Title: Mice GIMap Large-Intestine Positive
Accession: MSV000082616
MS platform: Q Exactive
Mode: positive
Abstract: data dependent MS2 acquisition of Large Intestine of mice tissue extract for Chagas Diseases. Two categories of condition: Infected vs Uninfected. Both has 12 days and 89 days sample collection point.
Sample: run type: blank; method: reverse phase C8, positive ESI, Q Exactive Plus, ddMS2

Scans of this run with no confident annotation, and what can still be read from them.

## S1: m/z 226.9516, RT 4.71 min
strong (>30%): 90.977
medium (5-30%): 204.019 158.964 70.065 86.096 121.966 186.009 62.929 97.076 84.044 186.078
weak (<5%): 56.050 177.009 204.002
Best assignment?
Unassigned.

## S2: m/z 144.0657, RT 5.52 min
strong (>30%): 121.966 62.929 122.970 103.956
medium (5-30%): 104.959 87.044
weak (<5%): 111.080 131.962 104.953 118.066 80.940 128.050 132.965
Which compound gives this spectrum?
Best ion formula, uncertain: C6H10NO3+. Another ion of the same compound would help confirm this. Much of the strong signal is not assigned to this ion.

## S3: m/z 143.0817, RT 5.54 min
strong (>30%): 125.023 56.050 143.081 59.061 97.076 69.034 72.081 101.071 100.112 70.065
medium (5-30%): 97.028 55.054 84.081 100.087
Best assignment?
Ion formula C6H11N2O2+; adduct and structure open.
Peak formulas, by exact mass: m/z 55.054 C4H7+; m/z 56.050 C3H6N+; m/z 59.061 C2H7N2+; m/z 69.034 C4H5O+; m/z 70.065 C4H8N+; m/z 72.081 C4H10N+; m/z 84.081 C5H10N+; m/z 97.028 C5H5O2+; m/z 97.076 C5H9N2+; m/z 101.071 C4H9N2O+; m/z 143.081 C6H11N2O2+ (precursor)

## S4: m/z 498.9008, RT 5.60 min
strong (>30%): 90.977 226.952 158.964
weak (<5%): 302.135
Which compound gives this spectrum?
Probably not a sample metabolite as such: salt cluster ion, C7H3O10F6Na6+.

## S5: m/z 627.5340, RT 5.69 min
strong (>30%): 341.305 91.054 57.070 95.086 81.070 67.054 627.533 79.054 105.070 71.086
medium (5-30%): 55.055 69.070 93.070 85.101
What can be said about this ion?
Best ion formula, uncertain: C41H71O4+.
Peak formulas, by exact mass: m/z 55.055 C4H7+; m/z 57.070 C4H9+; m/z 67.054 C5H7+; m/z 69.070 C5H9+; m/z 71.086 C5H11+; m/z 79.054 C6H7+; m/z 81.070 C6H9+; m/z 85.101 C6H13+; m/z 91.054 C7H7+; m/z 93.070 C7H9+; m/z 95.086 C7H11+; m/z 105.070 C8H9+; m/z 341.305 C21H41O3+; m/z 627.533 C41H71O4+ (precursor)

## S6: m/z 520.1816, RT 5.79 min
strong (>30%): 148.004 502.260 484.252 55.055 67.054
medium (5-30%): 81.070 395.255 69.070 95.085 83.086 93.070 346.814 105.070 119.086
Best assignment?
Fragments with one fitting formula: 119.086 C9H11+, 105.070 C8H9+, 95.085 C7H11+, 93.070 C7H9+, 83.086 C6H11+, 81.070 C6H9+, 69.070 C5H9+, 67.054 C5H7+, 55.055 C4H7+.

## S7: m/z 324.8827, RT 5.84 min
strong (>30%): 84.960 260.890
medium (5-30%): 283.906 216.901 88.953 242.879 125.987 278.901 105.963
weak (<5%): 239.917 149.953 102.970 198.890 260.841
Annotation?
Likely inorganic or metal-containing ion.

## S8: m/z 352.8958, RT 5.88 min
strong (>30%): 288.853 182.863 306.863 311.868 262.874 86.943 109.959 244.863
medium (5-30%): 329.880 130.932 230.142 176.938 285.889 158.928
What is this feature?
Likely inorganic or metal-containing ion.

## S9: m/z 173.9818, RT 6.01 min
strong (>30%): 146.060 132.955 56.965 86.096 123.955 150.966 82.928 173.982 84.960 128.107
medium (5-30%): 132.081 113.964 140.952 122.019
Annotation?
Unknown.

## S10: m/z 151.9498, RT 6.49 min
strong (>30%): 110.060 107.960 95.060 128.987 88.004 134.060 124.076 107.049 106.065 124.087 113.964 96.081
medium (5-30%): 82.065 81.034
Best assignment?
Neutral losses: CO2 to 107.960.

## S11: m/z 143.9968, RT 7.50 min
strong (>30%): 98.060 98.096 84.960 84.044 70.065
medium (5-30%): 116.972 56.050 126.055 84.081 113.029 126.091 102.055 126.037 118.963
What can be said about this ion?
Not annotated.
